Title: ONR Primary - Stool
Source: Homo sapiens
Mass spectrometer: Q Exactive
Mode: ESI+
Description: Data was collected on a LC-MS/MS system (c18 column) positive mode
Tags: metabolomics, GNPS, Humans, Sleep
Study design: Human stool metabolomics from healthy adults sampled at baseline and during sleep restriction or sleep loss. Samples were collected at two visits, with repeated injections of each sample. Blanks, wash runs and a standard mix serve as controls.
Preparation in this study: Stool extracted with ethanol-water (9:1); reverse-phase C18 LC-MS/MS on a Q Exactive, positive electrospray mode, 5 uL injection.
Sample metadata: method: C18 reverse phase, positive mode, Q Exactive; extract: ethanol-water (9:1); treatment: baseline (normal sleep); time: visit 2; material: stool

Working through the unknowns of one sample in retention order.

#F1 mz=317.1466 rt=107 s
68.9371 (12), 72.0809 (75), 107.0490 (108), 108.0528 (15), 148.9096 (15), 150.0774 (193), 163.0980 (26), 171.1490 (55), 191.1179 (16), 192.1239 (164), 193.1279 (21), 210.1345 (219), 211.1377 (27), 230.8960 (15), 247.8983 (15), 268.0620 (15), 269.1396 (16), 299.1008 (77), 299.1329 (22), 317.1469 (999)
Best ion formula, uncertain: C15H22N2NaO4+. This ion alone may not settle the call. (p = 0.80).
Annotated peaks: 317.1469 precursor; 192.1239 C8H18NO4+; 191.1179 C11H15N2O+; 171.1490 C9H19N2O+; 107.0490 C7H7O+; 72.0809 C4H10N+

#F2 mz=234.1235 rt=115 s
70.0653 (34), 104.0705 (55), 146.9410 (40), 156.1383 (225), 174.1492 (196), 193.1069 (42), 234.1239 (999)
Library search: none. Formula: undetermined. Small ions: 156.1383 C9H18NO+, 104.0705 C4H10NO2+, 70.0653 C4H8N+. Possible markers: 70.0653 (proline immonium).

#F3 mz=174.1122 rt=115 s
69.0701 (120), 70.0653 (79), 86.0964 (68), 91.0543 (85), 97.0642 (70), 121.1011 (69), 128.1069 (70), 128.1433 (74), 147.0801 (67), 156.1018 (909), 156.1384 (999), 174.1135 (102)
Ion C8H16NO3+, likely [M+H]+ of C8H15NO3; structure open. (p = 0.98).
Chance of each structure for C8H15NO3 [M+H]+: 0.15 swainsonine, OC1CN2CCCC(O)C2C1O; 0.85 not listed
Annotated peaks: 174.1135 precursor; 156.1018 C8H14NO2+ (loss of H2O); 128.1069 C7H14NO+ (loss of CH2O2); 97.0642 C6H9O+ (loss of C2H7NO2); 91.0543 C7H7+ (loss of CH9NO3); 86.0964 C5H12N+ (loss of C3H4O3); 70.0653 C4H8N+; 69.0701 C5H9+

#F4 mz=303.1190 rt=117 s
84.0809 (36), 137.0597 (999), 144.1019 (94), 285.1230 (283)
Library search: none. Ranked ion formulas (unconfirmed): C12H19N2O7+ 0.10. Small ions: 144.1019 C7H14NO2+.

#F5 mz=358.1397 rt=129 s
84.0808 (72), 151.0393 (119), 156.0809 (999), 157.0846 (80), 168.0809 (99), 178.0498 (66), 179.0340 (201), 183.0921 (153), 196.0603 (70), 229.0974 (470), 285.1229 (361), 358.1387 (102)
Best ion formula, uncertain: C18H20N3O5+. (p = 0.68).
Annotated peaks: 358.1387 precursor; 285.1229 C16H17N2O3+ (loss of C2H3NO2); 229.0974 C13H13N2O2+; 196.0603 C9H10NO4+; 183.0921 C12H11N2+; 179.0340 C9H7O4+; 178.0498 C9H8NO3+; 168.0809 C12H10N+; 156.0809 C11H10N+; 151.0393 C8H7O3+; 84.0808 C5H10N+

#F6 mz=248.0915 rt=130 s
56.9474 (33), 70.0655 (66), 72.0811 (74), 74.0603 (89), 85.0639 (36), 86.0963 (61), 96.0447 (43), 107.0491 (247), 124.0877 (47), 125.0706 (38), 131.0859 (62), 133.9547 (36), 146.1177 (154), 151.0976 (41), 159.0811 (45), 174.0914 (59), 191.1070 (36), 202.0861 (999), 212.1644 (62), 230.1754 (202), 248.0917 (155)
Best ion formula, uncertain: C13H14NO4+. (p = 0.78).
Annotated peaks: 248.0917 precursor; 202.0861 C12H12NO2+ (loss of CH2O2); 174.0914 C11H12NO+ (loss of C2H2O3); 159.0811 C11H11O+ (loss of C2H3NO3); 131.0859 C10H11+; 107.0491 C7H7O+; 96.0447 C5H6NO+; 74.0603 C3H8NO+; 70.0655 C4H8N+

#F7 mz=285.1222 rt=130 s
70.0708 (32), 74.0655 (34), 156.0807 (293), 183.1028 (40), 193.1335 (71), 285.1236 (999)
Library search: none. Ranked ion formulas (unconfirmed): C16H17N2O3+ 0.08. Neutral losses: C5H7NO3 to 156.0807. Small ions: 156.0807 C11H10N+.

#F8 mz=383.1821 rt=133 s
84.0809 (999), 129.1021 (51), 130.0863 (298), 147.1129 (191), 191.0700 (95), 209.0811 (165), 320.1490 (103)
Ion C18H27N2O7+, likely [M+H]+ of C18H26N2O7; structure open. Likely class: Carboxylic acids and derivatives. (p = 0.72).
Annotated peaks: 320.1490 C17H22NO5+ (loss of CH5NO2); 209.0811 C11H13O4+; 191.0700 C11H11O3+; 147.1129 C6H15N2O2+; 130.0863 C6H12NO2+; 129.1021 C6H13N2O+; 84.0809 C5H10N+

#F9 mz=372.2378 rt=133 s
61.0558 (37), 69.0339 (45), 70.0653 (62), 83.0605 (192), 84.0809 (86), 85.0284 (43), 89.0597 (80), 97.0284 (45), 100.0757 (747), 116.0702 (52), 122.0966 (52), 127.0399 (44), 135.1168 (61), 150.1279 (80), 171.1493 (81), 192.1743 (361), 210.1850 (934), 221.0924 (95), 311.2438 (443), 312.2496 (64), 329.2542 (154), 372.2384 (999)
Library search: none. Formula: undetermined. Neutral losses: C6H10O5 to 210.1850, C6H12O6 to 192.1743. Small ions: 171.1493 C9H19N2O+, 150.1279 C10H16N+, 135.1168 C10H15+, 122.0966 C8H12N+, 116.0702 C5H10NO2+, 100.0757 C5H10NO+, 89.0597 C4H9O2+, 84.0809 C5H10N+, 83.0605 C4H7N2+, 70.0653 C4H8N+.

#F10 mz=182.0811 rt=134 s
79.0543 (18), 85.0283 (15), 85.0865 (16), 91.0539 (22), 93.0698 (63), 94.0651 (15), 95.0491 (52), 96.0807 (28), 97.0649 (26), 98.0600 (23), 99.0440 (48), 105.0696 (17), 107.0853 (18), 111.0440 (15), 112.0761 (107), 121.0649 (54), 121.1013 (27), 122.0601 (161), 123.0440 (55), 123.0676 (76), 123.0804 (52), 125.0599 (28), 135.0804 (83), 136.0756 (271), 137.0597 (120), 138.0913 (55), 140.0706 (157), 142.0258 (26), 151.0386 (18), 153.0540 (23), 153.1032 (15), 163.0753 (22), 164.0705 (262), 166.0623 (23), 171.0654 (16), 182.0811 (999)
Ion C9H12NO3+, likely [M+H]+ of C9H11NO3; structure open. A better scan would help confirm this. (p = 0.72).
Annotated peaks: 182.0811 precursor; 164.0705 C9H10NO2+ (loss of H2O); 153.0540 C8H9O3+ (loss of CH3N); 151.0386 C8H7O3+ (loss of CH5N); 140.0706 C7H10NO2+ (loss of C2H2O); 138.0913 C8H12NO+ (loss of CO2); 137.0597 C8H9O2+ (loss of CH3NO); 136.0756 C8H10NO+ (loss of CH2O2); 125.0599 C7H9O2+ (loss of C2H3NO); 123.0804 C8H11O+ (loss of CHNO2); 123.0676 C7H9NO+•; 123.0440 C7H7O2+ (loss of C2H5NO); 122.0601 C7H8NO+ (loss of C2H4O2); 121.0649 C8H9O+ (loss of CH3NO2); 112.0761 C6H10NO+ (loss of C3H2O2); 111.0440 C6H7O2+ (loss of C3H5NO); 107.0853 C8H11+ (loss of CHNO3); 105.0696 C8H9+ (loss of CH3NO3); 99.0440 C5H7O2+ (loss of C4H5NO); 98.0600 C5H8NO+ (loss of C4H4O2); 97.0649 C6H9O+ (loss of C3H3NO2); 96.0807 C6H10N+ (loss of C3H2O3); 95.0491 C6H7O+ (loss of C3H5NO2); 94.0651 C6H8N+ (loss of C3H4O3); 93.0698 C7H9+ (loss of C2H3NO3); 91.0539 C7H7+ (loss of C2H5NO3); 85.0283 C4H5O2+ (loss of C5H7NO); 79.0543 C6H7+

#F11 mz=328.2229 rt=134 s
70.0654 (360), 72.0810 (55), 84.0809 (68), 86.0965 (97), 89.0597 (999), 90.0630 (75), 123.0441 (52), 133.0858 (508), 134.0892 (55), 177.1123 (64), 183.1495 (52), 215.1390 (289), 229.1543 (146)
Tentatively Ile-Pro-Val, CCC(C)C(N)C(=O)N1CCCC1C(=O)NC(C(=O)O)C(C)C or a related isomer (C16H29N3O4, [M+H]+). (p = 0.52).
Chance of each structure for C16H29N3O4 [M+H]+: 0.18 Diprotin B, CC(C)CC(NC(=O)C1CCCN1C(=O)C(N)C(C)C)C(=O)O; 0.12 CCC(C)C(NC(=O)C1CCCN1C(=O)C(N)C(C)C)C(=O)O; 0.11 Ile-Pro-Val, CCC(C)C(N)C(=O)N1CCCC1C(=O)NC(C(=O)O)C(C)C; 0.04 Leu-Pro-Val, CC(C)CC(N)C(=O)N1CCCC1C(=O)NC(C(=O)O)C(C)C; 0.55 not listed
Annotated peaks: 229.1543 C11H21N2O3+ (loss of C5H9NO); 215.1390 C10H19N2O3+; 183.1495 C10H19N2O+; 123.0441 C7H7O2+; 86.0965 C5H12N+; 84.0809 C5H10N+; 72.0810 C4H10N+; 70.0654 C4H8N+

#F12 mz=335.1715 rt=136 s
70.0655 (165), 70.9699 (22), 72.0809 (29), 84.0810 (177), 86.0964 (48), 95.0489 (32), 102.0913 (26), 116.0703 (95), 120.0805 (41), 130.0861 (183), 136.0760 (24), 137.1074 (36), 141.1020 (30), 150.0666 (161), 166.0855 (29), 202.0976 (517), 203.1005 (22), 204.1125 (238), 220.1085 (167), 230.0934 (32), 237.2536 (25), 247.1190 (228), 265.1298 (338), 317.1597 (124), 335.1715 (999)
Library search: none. Ranked ion formulas (unconfirmed): C16H23N4O4+ 0.70. If right, neutral C16H22N4O4, [M+H]+. If C16H23N4O4+: fragment formulas: 317.1597 C16H21N4O3+, 265.1298 C12H17N4O3+, 247.1190 C12H15N4O2+, 220.1085 C11H14N3O2+, 204.1125 C11H14N3O+, 202.0976 C11H12N3O+, 166.0855 C9H12NO2+, 150.0666 C7H8N3O+, 141.1020 C7H13N2O+, 137.1074 C8H13N2+, 136.0760 C8H10NO+, 130.0861 C6H12NO2+, 120.0805 C8H10N+, 116.0703 C5H10NO2+, 102.0913 C5H12NO+, 95.0489 C6H7O+, 86.0964 C5H12N+, 84.0810 C5H10N+, 72.0809 C4H10N+, 70.0655 C4H8N+.

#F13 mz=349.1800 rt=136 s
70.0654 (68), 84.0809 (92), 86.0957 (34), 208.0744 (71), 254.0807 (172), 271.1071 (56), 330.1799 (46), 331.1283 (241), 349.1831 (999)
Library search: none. Formula: undetermined. Small ions: 84.0809 C5H10N+, 70.0654 C4H8N+. Possible markers: 84.0809 (lysine or pipecolate immonium), 70.0654 (proline immonium).

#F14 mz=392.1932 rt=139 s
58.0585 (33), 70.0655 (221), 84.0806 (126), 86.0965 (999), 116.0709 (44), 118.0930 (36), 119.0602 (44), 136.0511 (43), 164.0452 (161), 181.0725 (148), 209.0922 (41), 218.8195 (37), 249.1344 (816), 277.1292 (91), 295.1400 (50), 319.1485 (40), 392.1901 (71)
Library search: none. Formula: undetermined. Small ions: 86.0965 C5H12N+, 84.0806 C5H10N+, 70.0655 C4H8N+. Possible markers: 86.0965 (leucine or isoleucine immonium), 70.0655 (proline immonium).

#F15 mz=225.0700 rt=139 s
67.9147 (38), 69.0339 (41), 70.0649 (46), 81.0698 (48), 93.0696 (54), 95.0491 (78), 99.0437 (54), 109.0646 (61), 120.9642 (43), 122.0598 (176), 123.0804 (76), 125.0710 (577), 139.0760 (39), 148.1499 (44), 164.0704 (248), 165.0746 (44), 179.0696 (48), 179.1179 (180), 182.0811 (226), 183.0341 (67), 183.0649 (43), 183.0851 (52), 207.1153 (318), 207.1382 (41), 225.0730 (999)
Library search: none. Formula: undetermined. Small ions: 125.0710 C6H9N2O+, 123.0804 C8H11O+, 122.0598 C7H8NO+, 109.0646 C7H9O+, 99.0437 C5H7O2+, 95.0491 C6H7O+, 93.0696 C7H9+, 81.0698 C6H9+, 70.0649 C4H8N+, 69.0339 C4H5O+.

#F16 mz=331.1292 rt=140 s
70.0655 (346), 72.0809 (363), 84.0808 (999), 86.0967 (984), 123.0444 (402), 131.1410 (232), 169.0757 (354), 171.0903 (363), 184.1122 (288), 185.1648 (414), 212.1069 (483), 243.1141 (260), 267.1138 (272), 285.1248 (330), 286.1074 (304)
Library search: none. Formula: undetermined. Neutral losses: CH3NO to 286.1074, CH2O2 to 285.1248, CH2O2 + H2O to 267.1138, C6H10O5 to 169.0757. Small ions: 123.0444 C7H7O2+, 86.0967 C5H12N+, 84.0808 C5H10N+, 72.0809 C4H10N+, 70.0655 C4H8N+. Possible markers: 86.0967 (leucine or isoleucine immonium), 84.0808 (lysine or pipecolate immonium), 70.0655 (proline immonium).
